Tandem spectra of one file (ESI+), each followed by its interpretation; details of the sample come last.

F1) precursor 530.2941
strong (>30%): 261.1205 [C9H17N4O5+] 244.0936 [C9H14N3O5+] 147.0767 [C5H11N2O3+] 171.1137 [C8H15N2O2+] 227.0676
medium (5-30%): 384.2241 [C17H30N5O5+] 157.0976 [C7H13N2O2+] 129.1018 [C6H13N2O+] 185.0567 [C7H9N2O4+] 530.2932 [precursor]
Annotation?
[M+H]+ of C22H39N7O8; a weak lead is CCC(C)C(N)C(=O)NCC(=O)NC(C(=O)NC(CC(N)=O)C(=O)NC(CCC(N)=O)C(=O)O)C(C)C or something close to it. Likely class: Polypeptides. Elutes at 112 s.
Ranked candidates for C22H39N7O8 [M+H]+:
CCC(C)C(N)C(=O)NCC(=O)NC(C(=O)NC(CC(N)=O)C(=O)NC(CCC(N)=O)C(=O)O)C(C)C 14%
CC(C)CC(N)C(=O)NCC(=O)NC(C(=O)NC(CC(N)=O)C(=O)NC(CCC(N)=O)C(=O)O)C(C)C (in silico) 3%
other 83%

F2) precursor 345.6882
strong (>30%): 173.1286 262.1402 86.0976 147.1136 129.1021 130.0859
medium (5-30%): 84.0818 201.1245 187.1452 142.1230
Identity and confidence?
Small ions: 142.1230 C8H16NO+. Formula: undetermined. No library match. Elutes at 90 s.

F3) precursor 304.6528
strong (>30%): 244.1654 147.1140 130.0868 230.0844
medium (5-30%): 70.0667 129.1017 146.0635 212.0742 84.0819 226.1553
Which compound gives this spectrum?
Formula: undetermined. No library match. Elutes at 112 s.

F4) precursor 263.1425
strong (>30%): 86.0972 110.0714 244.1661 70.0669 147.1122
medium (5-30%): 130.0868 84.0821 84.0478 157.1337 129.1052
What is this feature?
Ion formula probably C11H23N2O3S+. The call may need more than this one scan. Elutes at 104 s.

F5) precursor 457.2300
strong (>30%): 183.1137 [C9H15N2O2+] 229.1191 [C10H17N2O4+] 118.0870 [C5H12NO2+] 229.1547 [C11H21N2O3+]
medium (5-30%): 116.0712 [C5H10NO2+] 84.0451 [C4H6NO+] 86.0976 [C5H12N+] 184.1162 211.1075 230.1178 [C14H16NO2+]
What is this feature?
Ion formula probably C20H33N4O8+. Elutes at 76 s.

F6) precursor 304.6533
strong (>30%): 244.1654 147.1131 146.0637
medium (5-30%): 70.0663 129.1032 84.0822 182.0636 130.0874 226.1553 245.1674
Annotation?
Formula: undetermined. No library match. Elutes at 110 s.

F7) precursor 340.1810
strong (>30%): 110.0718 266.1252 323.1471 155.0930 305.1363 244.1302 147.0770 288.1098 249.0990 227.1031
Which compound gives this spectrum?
Small ions: 155.0930 C6H11N4O+, 110.0718 C5H8N3+. Often a marker: 110.0718 (histidine immonium); isomers are possible. Formula: undetermined. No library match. Elutes at 88 s.

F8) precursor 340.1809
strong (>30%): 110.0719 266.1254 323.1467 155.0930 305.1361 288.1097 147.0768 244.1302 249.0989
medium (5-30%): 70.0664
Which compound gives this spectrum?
Small ions: 155.0930 C6H11N4O+, 110.0719 C5H8N3+. Often a marker: 110.0719 (histidine immonium); isomers are possible. Formula: undetermined. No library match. Elutes at 92 s.

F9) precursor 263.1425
strong (>30%): 86.0977 [C5H12N+] 244.1667 110.0718 147.1140 [C6H15N2O2+] 130.0875 [C6H12NO2+] 70.0672 157.1350 [C8H17N2O+]
medium (5-30%): 129.1036 [C6H13N2O+] 84.0452 [C4H6NO+] 84.0824
Which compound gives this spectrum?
Ion formula probably C11H23N2O3S+. The call may need more than this one scan. Elutes at 102 s.
Ranked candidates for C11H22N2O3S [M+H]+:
Leu-met, CSCCC(NC(=O)C(N)CC(C)C)C(=O)O 12%
H-Ile-Met-OH, CCC(C)C(N)C(=O)NC(CCSC)C(=O)O 4%
other 84%

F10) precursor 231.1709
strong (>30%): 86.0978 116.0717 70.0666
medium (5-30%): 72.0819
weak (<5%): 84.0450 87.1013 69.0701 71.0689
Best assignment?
The ion is C11H23N2O3+. This scan alone may not settle the call. Elutes at 70 s.

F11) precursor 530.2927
strong (>30%): 244.1296 [C10H18N3O4+] 147.0771 [C5H11N2O3+] 261.1198 [C9H17N4O5+]
medium (5-30%): 244.0929 [C9H14N3O5+] 171.1161 70.0665 86.0976 [C5H12N+] 185.0538 157.1041 227.0654
What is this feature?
C22H40N7O8+; most likely C22H39N7O8 as [M+H]+. No structure assigned. This scan alone may not settle the call. Elutes at 118 s.
Ranked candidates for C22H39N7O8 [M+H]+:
CCC(C)C(N)C(=O)NCC(=O)NC(C(=O)NC(CC(N)=O)C(=O)NC(CCC(N)=O)C(=O)O)C(C)C 11%
other 89%

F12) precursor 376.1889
strong (>30%): 312.1922 [C15H26N3O4+ (CH4OS lost)] 239.1396 [C12H19N2O3+] 229.1555 [C11H21N2O3+] 153.1030 [C8H13N2O+] 181.0985 [C9H13N2O2+] 125.0715 [C6H9N2O+]
medium (5-30%): 70.0663 [C4H8N+] 294.1815 [C15H24N3O3+ (CH6O2S lost)] 181.0616 [C8H9N2O3+] 217.0843
What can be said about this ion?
Ion formula probably C16H30N3O5S+. Elutes at 86 s.

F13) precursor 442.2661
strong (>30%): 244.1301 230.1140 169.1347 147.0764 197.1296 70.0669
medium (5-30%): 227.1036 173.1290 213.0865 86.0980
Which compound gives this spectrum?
Small ions: 173.1290 C8H17N2O2+, 169.1347 C9H17N2O+, 147.0764 C5H11N2O3+. Formula: undetermined. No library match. Elutes at 113 s.

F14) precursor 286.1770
strong (>30%): 70.0671 127.0878 [C6H11N2O+] 229.1553 [C11H21N2O3+ (C2H3NO lost)] 155.0815 [C7H11N2O2+]
medium (5-30%): 86.0971 [C5H12N+] 110.0710 [C5H8N3+] 213.0893 128.0749 84.0814 [C5H10N+] 71.0691
Best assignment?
C13H24N3O4+; most likely C13H23N3O4 as [M+H]+. No structure assigned. Likely class: Polypeptides. Elutes at 84 s.

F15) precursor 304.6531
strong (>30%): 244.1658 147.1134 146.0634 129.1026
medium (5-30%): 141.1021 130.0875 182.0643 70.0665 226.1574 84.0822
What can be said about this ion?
Formula: undetermined. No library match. Elutes at 108 s.

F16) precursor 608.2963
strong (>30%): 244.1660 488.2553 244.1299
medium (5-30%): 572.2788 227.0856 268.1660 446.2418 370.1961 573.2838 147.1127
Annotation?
Small ions: 147.1127 C6H15N2O2+. Formula: undetermined. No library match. Elutes at 110 s.

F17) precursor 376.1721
strong (>30%): 181.0613 [C8H9N2O3+] 199.0721 [C8H11N2O4+] 201.1235 [C9H17N2O3+] 132.1021 [C6H14NO2+] 84.0457 [C4H6NO+] 86.0976 [C5H12N+] 102.0558 [C4H8NO2+]
medium (5-30%): 217.0825 [C8H13N2O5+] 247.1287 [C10H19N2O5+] 212.0918 [C10H14NO4+]
Which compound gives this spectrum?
[M+H]+ of C15H25N3O8; a weak lead is Glu-Asp-Leu, CC(C)CC(NC(=O)C(CC(=O)O)NC(=O)C(N)CCC(=O)O)C(=O)O or something close to it. Likely class: Polypeptides. Elutes at 71 s.
Ranked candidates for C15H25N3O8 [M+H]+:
Glu-Asp-Leu, CC(C)CC(NC(=O)C(CC(=O)O)NC(=O)C(N)CCC(=O)O)C(=O)O 18%
Glu-Asp-Ile, CCC(C)C(NC(=O)C(CC(=O)O)NC(=O)C(N)CCC(=O)O)C(=O)O 8%
other 74%

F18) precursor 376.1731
strong (>30%): 217.0822 [C8H13N2O5+] 312.1928 239.1379 229.1547 [C11H21N2O3+] 181.0621 [C8H9N2O3+] 102.0554 [C4H8NO2+] 199.0717 [C8H11N2O4+] 157.0616 [C6H9N2O3+] 84.0459
medium (5-30%): 86.0980
Identity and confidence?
C15H26N3O8+; most likely C15H25N3O8 as [M+H]+. No structure assigned. This scan alone may not settle the call. Elutes at 81 s.
Ranked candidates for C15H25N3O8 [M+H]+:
Asp-Glu-Leu, CC(C)CC(NC(=O)C(CCC(=O)O)NC(=O)C(N)CC(=O)O)C(=O)O 7%
Asp-Glu-Ile, CCC(C)C(NC(=O)C(CCC(=O)O)NC(=O)C(N)CC(=O)O)C(=O)O 5%
Glu-Asp-Ile, CCC(C)C(NC(=O)C(CC(=O)O)NC(=O)C(N)CCC(=O)O)C(=O)O 3%
other 85%

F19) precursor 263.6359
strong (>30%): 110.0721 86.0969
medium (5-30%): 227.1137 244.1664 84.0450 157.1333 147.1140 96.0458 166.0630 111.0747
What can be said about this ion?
Formula: undetermined. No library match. Elutes at 73 s.

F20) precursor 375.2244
strong (>30%): 129.1026 [C6H13N2O+] 86.0976 [C5H12N+] 171.1137 [C8H15N2O2+] 157.0972 [C7H13N2O2+] 72.0812 [C4H10N+] 312.1906 229.1548 [C11H21N2O3+]
medium (5-30%): 143.1182 [C7H15N2O+] 155.0816 [C7H11N2O2+] 153.1030 [C8H13N2O+]
Annotation?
C16H31N4O6+; most likely C16H30N4O6 as [M+H]+. No structure assigned. Elutes at 110 s.

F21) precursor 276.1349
strong (>30%): 120.0815 [C8H10N+]
medium (5-30%): 231.1156 121.0842 186.0902 84.0446 [C4H6NO+]
weak (<5%): 146.0609 [C9H8NO+] 103.0555 110.0726 136.0783 259.1062
What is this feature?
[M+H]+ of C14H17N3O3; a weak lead is Cyclo(S-Phe-S-Gln), NC(=O)CCC1NC(=O)C(Cc2ccccc2)NC1=O or something close to it. Likely class: Carboxylic acids and derivatives. Elutes at 105 s.
Ranked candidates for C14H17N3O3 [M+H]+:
Cyclo(S-Phe-S-Gln), NC(=O)CCC1NC(=O)C(Cc2ccccc2)NC1=O 66%
other 34%

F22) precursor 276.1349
strong (>30%): 120.0813 [C8H10N+]
medium (5-30%): 84.0451 [C4H6NO+] 231.1135 [C13H15N2O2+ (CH3NO lost)] 186.0928 [C12H12NO+ (C2H6N2O2 lost)] 121.0850
weak (<5%): 103.0538 [C8H7+] 259.1087 [C14H15N2O3+ (NH3 lost)] 91.0537 203.1160 232.1181
What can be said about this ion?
[M+H]+ of C14H17N3O3; a weak lead is Cyclo(S-Phe-S-Gln), NC(=O)CCC1NC(=O)C(Cc2ccccc2)NC1=O or something close to it. Likely class: Carboxylic acids and derivatives. Elutes at 104 s.
Ranked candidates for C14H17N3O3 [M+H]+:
Cyclo(S-Phe-S-Gln), NC(=O)CCC1NC(=O)C(Cc2ccccc2)NC1=O 66%
other 34%

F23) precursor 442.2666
strong (>30%): 244.1299 [C10H18N3O4+] 230.1142 [C9H16N3O4+] 169.1344 [C9H17N2O+] 147.0762 [C5H11N2O3+] 70.0663 [C4H8N+] 227.1035 [C10H15N2O4+] 197.1285 [C10H17N2O2+]
medium (5-30%): 213.0877 [C9H13N2O4+] 173.1290 [C8H17N2O2+] 86.0970 [C5H12N+]
Annotation?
Ion formula probably C20H36N5O6+. The call may need more than this one scan. Elutes at 111 s.

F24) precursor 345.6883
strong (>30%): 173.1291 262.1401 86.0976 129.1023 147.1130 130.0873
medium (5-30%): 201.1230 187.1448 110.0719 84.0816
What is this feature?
Small ions: 130.0873 C6H12NO2+, 110.0719 C5H8N3+, 84.0816 C5H10N+. Often a marker: 110.0719 (histidine immonium), 84.0816 (lysine or pipecolate immonium); isomers are possible. Formula: undetermined. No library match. Elutes at 87 s.

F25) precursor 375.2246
strong (>30%): 129.1027 [C6H13N2O+] 86.0975 [C5H12N+] 171.1135 [C8H15N2O2+] 312.1926 [C15H26N3O4+ (CH5NO2 lost)]
medium (5-30%): 72.0816 [C4H10N+] 229.1563 [C11H21N2O3+] 157.0986 [C7H13N2O2+] 155.0834 153.1028 [C8H13N2O+] 143.1187 [C7H15N2O+]
Annotation?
C16H31N4O6+; most likely C16H30N4O6 as [M+H]+. No structure assigned. Elutes at 111 s.

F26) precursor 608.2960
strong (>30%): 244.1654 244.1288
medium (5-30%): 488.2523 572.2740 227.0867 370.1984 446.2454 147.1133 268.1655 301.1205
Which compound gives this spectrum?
Mass differences fit C6H10O5 to 446.2454. Small ions: 147.1133 C6H15N2O2+. Formula: undetermined. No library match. Elutes at 114 s.

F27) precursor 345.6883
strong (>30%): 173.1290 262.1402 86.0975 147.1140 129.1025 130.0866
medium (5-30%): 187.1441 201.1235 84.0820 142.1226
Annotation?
Small ions: 130.0866 C6H12NO2+. Formula: undetermined. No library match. Elutes at 89 s.

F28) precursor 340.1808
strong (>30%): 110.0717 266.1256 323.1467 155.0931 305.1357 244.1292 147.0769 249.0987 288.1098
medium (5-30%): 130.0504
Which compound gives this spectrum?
Small ions: 155.0931 C6H11N4O+, 130.0504 C5H8NO3+, 110.0717 C5H8N3+. Often a marker: 110.0717 (histidine immonium); isomers are possible. Formula: undetermined. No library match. Elutes at 90 s.

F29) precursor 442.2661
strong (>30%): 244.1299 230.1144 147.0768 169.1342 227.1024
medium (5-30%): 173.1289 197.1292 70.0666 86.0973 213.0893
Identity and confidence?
Small ions: 169.1342 C9H17N2O+, 147.0768 C5H11N2O3+, 86.0973 C5H12N+. Often a marker: 86.0973 (leucine or isoleucine immonium); isomers are possible. Formula: undetermined. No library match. Elutes at 114 s.

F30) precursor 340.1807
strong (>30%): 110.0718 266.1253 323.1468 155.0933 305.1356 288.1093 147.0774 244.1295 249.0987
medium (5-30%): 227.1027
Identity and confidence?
Likely metal adduct ion. Elutes at 87 s.

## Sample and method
Organism or sample type: Escherichia coli
Mass spectrometer: impact HD
Sample metadata: strain: BL21; extract: methanol-water (4:1)
Study: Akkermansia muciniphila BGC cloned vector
